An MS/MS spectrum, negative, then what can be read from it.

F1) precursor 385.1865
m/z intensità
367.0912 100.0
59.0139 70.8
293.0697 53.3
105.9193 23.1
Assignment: Ion formula probably C19H29O8-. A better scan would help confirm this. Some main peaks are unassigned, so the spectrum may be mixed. The spectrum may be mixed. Eluted at 83 s. CE 30.

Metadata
Organism or sample type: Caenorhabditis elegans
Acquired on: Thermo Orbitrap ID-X Tribrid
Method: negative mode lipidomics, C18
Time: day 1 adult
Medium: NGM plates with OP50, 51 mM NaCl
Material: whole worms (day 1 adults)
Genotype: wild type
Sample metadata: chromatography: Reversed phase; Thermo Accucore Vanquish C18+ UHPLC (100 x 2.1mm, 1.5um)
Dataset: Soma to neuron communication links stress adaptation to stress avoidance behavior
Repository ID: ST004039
